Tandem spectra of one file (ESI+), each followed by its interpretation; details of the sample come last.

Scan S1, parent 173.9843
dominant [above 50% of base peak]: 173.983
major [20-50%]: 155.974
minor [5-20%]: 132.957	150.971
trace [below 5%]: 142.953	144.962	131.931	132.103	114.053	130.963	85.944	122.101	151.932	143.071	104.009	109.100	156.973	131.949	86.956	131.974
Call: Likely inorganic or metal-containing ion. RT 0.3 min.

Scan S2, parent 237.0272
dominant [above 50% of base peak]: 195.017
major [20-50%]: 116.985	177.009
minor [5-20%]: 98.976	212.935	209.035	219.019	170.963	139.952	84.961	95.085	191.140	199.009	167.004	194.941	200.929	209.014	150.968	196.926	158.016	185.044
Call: Likely metal adduct ion. This scan alone may not settle the call. RT 1.4 min.

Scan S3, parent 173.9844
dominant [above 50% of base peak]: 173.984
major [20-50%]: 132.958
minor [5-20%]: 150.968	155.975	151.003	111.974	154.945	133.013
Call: Tentative composition C5H4NO4S+. This scan alone may not settle the call. RT 1.5 min.

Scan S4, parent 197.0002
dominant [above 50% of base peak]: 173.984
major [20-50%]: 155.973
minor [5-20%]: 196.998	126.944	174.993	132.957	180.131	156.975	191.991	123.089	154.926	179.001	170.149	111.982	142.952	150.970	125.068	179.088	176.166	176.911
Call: Likely inorganic or metal-containing ion. RT 1.7 min.

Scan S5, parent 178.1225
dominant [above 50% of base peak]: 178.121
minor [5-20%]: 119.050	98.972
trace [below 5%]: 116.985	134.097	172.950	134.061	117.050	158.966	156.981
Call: Ion C11H16NO+, likely [M+H]+ of C11H15NO; structure open. RT 1.8 min.
Peaks: 178.121 = C11H16NO+ (precursor) | 134.097 = C9H12N+ loss of C2H4O | 134.061 = C8H8NO+ loss of C3H8 | 119.050 = C8H7O+ loss of C3H9N

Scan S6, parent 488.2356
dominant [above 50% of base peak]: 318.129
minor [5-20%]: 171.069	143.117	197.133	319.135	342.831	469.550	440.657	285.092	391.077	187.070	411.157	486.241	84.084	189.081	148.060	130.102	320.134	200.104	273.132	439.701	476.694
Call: [M+H]+ of C24H33N5O4S; a weak lead is Cc1ncsc1-c1ccc(CNC(=O)C2CC(O)CN2C(=O)C(NC(=O)CN)C(C)(C)C)cc1 or something close to it. This scan alone may not settle the call. RT 1.9 min.
Peaks: 318.129 = C21H20NS+ | 197.133 = C15H17+ | 189.081 = C6H13N4OS+ | 187.070 = C7H11N2O4+ | 171.069 = C6H11N4S+ | 143.117 = C7H15N2O+
Structure candidates for C24H33N5O4S [M+H]+, most likely first: Cc1ncsc1-c1ccc(CNC(=O)C2CC(O)CN2C(=O)C(NC(=O)CN)C(C)(C)C)cc1, p=64% | none of these, p=36%

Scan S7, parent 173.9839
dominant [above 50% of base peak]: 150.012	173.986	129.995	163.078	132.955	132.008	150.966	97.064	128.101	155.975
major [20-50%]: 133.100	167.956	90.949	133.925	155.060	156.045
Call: Tentative composition C5H4NO4S+. This scan alone may not settle the call. RT 1.9 min.

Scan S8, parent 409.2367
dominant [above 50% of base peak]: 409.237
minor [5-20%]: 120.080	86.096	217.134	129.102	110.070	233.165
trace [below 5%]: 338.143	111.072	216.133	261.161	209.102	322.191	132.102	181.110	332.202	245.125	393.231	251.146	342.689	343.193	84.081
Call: Not annotated. RT 2.1 min.

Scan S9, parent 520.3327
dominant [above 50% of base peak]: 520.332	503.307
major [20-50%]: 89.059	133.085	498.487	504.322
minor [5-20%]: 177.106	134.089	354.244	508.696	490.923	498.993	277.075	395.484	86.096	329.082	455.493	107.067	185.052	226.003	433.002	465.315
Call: Likely undecaethylene glycol, OCCOCCOCCOCCOCCOCCOCCOCCOCCOCCOCCO (C22H46O12, [M+NH4]+). RT 2.1 min.

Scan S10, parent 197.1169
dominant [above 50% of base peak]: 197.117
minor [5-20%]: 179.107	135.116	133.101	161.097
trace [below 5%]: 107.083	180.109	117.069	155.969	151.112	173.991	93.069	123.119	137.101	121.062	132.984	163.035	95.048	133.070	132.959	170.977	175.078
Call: Likely Loliolide, CC1(C)CC(O)CC2(C)OC(=O)C=C12 (C11H16O3, [M+H]+). Class: Benzofurans. RT 2.3 min.
Peaks: 197.117 = C11H17O3+ (precursor) | 179.107 = C11H15O2+ loss of H2O | 161.097 = C11H13O+ loss of 2 H2O | 151.112 = C10H15O+ loss of CH2O2 | 135.116 = C10H15+ loss of CH2O3 | 133.101 = C10H13+ loss of CH2O2 + H2O | 117.069 = C9H9+ loss of C2H8O3 | 95.048 = C6H7O+ | 93.069 = C7H9+
Structure candidates for C11H16O3 [M+H]+, most likely first: Loliolide, CC1(C)CC(O)CC2(C)OC(=O)C=C12, p=80% | none of these, p=20%

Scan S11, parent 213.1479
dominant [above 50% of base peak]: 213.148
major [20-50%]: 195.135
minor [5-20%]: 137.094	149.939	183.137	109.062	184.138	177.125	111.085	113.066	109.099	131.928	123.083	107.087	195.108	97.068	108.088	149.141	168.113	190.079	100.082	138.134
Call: Tentative composition C12H21O3+. RT 2.4 min.

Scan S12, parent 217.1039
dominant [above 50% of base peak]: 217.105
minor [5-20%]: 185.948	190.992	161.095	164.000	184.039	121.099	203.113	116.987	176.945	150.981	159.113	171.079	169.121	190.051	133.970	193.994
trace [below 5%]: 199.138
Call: Tentative composition C9H14N4NaO+. This scan alone may not settle the call. RT 2.6 min.

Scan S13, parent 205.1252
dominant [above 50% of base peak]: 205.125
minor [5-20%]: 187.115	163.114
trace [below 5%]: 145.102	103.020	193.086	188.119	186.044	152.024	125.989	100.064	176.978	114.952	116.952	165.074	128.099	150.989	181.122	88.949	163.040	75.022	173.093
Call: Tentative composition C10H21O2S+. This scan alone may not settle the call. RT 2.7 min.

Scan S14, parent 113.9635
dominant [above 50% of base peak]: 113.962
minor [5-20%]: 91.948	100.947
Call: Reads as iron adduct ion (FeC2H4NO+). This scan alone may not settle the call. RT 2.8 min.

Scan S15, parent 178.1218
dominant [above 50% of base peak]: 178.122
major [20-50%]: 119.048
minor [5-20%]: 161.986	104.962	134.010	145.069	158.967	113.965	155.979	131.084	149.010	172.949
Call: Tentative composition C11H16NO+. This scan alone may not settle the call. RT 2.8 min.

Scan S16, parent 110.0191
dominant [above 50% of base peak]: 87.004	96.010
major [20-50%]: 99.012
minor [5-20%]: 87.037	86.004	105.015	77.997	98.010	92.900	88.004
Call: Reads as magnesium adduct ion (MgC2H7O2Na+). RT 2.8 min.

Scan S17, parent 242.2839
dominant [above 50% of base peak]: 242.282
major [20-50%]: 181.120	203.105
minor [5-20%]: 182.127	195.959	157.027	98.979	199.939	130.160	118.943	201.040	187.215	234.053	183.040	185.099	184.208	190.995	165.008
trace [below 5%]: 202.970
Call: Tentative composition C16H36N+. RT 2.9 min.

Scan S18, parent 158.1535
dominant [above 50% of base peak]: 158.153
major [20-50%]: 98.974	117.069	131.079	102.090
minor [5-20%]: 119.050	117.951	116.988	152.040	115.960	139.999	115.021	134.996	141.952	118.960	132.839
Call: Tentative composition C9H20NO+. This scan alone may not settle the call. Some main peaks are unassigned, so the spectrum may be mixed. RT 3.0 min.

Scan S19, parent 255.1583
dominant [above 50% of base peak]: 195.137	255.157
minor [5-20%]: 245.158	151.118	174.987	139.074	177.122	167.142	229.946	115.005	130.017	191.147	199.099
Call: Tentative composition C14H23O4+. The call may need more than this one scan. RT 3.1 min.
Peaks: 255.157 = C14H23O4+ (precursor) | 195.137 = C12H19O2+ loss of C2H4O2 | 167.142 = C11H19O+ loss of C3H4O3 | 139.074 = C8H11O2+

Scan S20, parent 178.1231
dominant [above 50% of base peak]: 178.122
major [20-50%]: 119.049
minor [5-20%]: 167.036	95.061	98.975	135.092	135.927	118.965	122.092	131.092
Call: The ion is C11H16NO+. This scan alone may not settle the call. RT 3.3 min.

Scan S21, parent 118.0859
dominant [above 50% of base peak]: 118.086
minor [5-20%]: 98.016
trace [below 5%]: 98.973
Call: Tentative composition C5H12NO2+. This scan alone may not settle the call. RT 3.4 min.

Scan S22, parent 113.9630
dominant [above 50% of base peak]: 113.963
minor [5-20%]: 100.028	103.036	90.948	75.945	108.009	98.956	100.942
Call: Reads as iron adduct ion (FeC2H4NO+). This scan alone may not settle the call. RT 3.4 min.

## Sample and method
Instrument: maXis
Run type: blank
Project: CalTech murine model autism study
